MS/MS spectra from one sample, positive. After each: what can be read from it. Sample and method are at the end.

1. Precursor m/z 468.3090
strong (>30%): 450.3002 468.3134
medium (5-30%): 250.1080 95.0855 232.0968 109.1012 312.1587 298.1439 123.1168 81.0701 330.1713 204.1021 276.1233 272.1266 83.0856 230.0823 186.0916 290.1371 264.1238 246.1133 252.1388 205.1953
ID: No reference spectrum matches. Formula: undetermined. Small ions: 123.1168 C9H15+, 109.1012 C8H13+, 95.0855 C7H11+, 83.0856 C6H11+, 81.0701 C6H9+. Retention time: 374 s.

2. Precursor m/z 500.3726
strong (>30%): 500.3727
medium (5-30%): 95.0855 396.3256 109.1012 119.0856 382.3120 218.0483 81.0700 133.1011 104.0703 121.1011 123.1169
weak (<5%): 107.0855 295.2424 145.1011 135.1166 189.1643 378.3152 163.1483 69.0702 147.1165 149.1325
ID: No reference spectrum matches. Ranked ion formulas (unconfirmed): C31H50NO4+, score 0.80. If C31H50NO4+: peaks explained: 396.3256 C27H42NO+, 382.3120 C26H40NO+, 378.3152 C27H40N+, 295.2424 C22H31+, 189.1643 C14H21+, 163.1483 C12H19+, 149.1325 C11H17+, 147.1165 C11H15+, 145.1011 C11H13+, 135.1166 C10H15+, 123.1169 C9H15+, 119.0856 C9H11+, 109.1012 C8H13+, 107.0855 C8H11+, 104.0703 C4H10NO2+, 95.0855 C7H11+, 81.0700 C6H9+, 69.0702 C5H9+. Retention time: 375 s.

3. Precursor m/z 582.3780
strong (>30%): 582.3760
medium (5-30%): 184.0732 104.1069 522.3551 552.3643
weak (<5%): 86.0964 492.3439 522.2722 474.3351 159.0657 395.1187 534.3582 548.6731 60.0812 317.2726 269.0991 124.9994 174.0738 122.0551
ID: Best ion formula, uncertain: C28H57NO9P+. Class: Glycerophospholipids. Confidence 0.86. Retention time: 376 s.
Annotated peaks: 582.3760: C28H57NO9P+ (precursor); 552.3643: C27H55NO8P+ (CH2O lost); 522.3551: C26H53NO7P+ (C2H4O2 lost); 492.3439: C25H51NO6P+ (C3H6O3 lost); 474.3351: C25H49NO5P+ (C3H8O4 lost); 184.0732: C5H15NO4P+; 159.0657: C7H11O4+; 124.9994: C2H6O4P+; 104.1069: C5H14NO+; 86.0964: C5H12N+; 60.0812: C3H10N+
Chance of each structure for C28H57NO9P [M]+: CCCCCCCCCC(=O)OCC(OC(=O)CCCCCCCCC)C(O)OP(=O)(O)OCC[N+](C)(C)C: 30%; other: 70%

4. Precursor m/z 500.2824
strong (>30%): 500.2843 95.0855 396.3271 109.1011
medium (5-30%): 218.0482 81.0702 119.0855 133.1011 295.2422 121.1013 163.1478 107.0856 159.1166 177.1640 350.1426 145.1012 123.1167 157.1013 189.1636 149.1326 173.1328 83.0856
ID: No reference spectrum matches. Ranked ion formulas (unconfirmed): C29H42NO4S+, score 0.77. If right, neutral C29H41NO4S, [M+H]+. If C29H42NO4S+: assigned ions: 396.3271 C27H42NO+, 350.1426 C18H24NO4S+, 295.2422 C22H31+, 218.0482 C8H12NO4S+, 189.1636 C14H21+, 177.1640 C13H21+, 173.1328 C13H17+, 163.1478 C12H19+, 159.1166 C12H15+, 157.1013 C12H13+, 149.1326 C11H17+, 145.1012 C11H13+, 123.1167 C9H15+, 119.0855 C9H11+, 109.1011 C8H13+, 107.0856 C8H11+, 95.0855 C7H11+, 83.0856 C6H11+, 81.0702 C6H9+. Retention time: 378 s.

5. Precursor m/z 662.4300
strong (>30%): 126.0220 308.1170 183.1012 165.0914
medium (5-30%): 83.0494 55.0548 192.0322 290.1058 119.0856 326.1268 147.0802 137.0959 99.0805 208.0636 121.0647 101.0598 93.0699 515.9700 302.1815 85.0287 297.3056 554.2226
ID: Likely formula C34H63NO9S ([M+H]+, ion C34H64NO9S+). Confidence 0.71. Retention time: 380 s.
Annotated peaks: 326.1268: C12H24NO7S+; 308.1170: C12H22NO6S+; 290.1058: C12H20NO5S+; 208.0636: C7H14NO4S+; 192.0322: C6H10NO4S+; 183.1012: C10H15O3+; 165.0914: C10H13O2+; 147.0802: C10H11O+; 137.0959: C9H13O+; 126.0220: C2H8NO3S+; 121.0647: C8H9O+; 119.0856: C9H11+; 101.0598: C5H9O2+; 99.0805: C6H11O+; 93.0699: C7H9+; 85.0287: C4H5O2+; 83.0494: C5H7O+; 55.0548: C4H7+

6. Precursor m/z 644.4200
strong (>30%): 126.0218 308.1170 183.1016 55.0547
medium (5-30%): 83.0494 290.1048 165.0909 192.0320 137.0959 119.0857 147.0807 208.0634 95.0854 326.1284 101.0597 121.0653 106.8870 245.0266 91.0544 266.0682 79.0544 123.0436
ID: Best ion formula, uncertain: C34H62NO8S+. Another ion of the same compound would help confirm this. Confidence 0.69. Retention time: 381 s.
Annotated peaks: 308.1170: C12H22NO6S+; 290.1048: C12H20NO5S+; 245.0266: C13H9O3S+; 208.0634: C7H14NO4S+; 192.0320: C6H10NO4S+; 183.1016: C10H15O3+; 165.0909: C10H13O2+; 147.0807: C10H11O+; 137.0959: C9H13O+; 126.0218: C2H8NO3S+; 123.0436: C7H7O2+; 121.0653: C8H9O+; 119.0857: C9H11+; 101.0597: C5H9O2+; 95.0854: C7H11+; 91.0544: C7H7+; 83.0494: C5H7O+; 79.0544: C6H7+; 55.0547: C4H7+

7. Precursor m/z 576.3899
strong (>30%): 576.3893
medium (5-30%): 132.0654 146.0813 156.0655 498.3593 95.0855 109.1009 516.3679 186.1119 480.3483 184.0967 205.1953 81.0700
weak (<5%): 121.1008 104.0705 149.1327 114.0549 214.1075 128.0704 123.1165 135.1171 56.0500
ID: Best ion formula, uncertain: C33H54NO7+. A better scan would help confirm this. Confidence 0.77. Retention time: 383 s.
Annotated peaks: 576.3893: C33H54NO7+ (precursor); 516.3679: C31H50NO5+ (C2H4O2 lost); 498.3593: C31H48NO4+ (C2H6O3 lost); 480.3483: C31H46NO3+ (C2H8O4 lost); 214.1075: C10H16NO4+; 205.1953: C15H25+; 186.1119: C9H16NO3+; 184.0967: C9H14NO3+; 156.0655: C7H10NO3+; 149.1327: C11H17+; 146.0813: C6H12NO3+; 135.1171: C10H15+; 132.0654: C5H10NO3+; 128.0704: C6H10NO2+; 123.1165: C9H15+; 114.0549: C5H8NO2+; 109.1009: C8H13+; 104.0705: C4H10NO2+; 95.0855: C7H11+; 81.0700: C6H9+; 56.0500: C3H6N+

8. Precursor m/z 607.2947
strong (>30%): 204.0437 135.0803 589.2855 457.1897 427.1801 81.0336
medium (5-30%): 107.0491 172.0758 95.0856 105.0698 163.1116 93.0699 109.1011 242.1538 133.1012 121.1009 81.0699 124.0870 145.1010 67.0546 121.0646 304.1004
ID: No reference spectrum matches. Ranked ion formulas (unconfirmed): C33H43N4O5S+, score 0.35. Neutral losses: H2O to 589.2855. Small ions: 163.1116 C11H15O+, 145.1010 C11H13+, 135.0803 C9H11O+, 124.0870 C6H10N3+, 121.0646 C8H9O+, 109.1011 C8H13+, 107.0491 C7H7O+, 105.0698 C8H9+, 95.0856 C7H11+, 93.0699 C7H9+, 81.0699 C6H9+, 81.0336 C5H5O+, 67.0546 C5H7+. Retention time: 384 s.

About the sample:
Source given for the study: environmental samples
Instrument: Q Exactive
Preparation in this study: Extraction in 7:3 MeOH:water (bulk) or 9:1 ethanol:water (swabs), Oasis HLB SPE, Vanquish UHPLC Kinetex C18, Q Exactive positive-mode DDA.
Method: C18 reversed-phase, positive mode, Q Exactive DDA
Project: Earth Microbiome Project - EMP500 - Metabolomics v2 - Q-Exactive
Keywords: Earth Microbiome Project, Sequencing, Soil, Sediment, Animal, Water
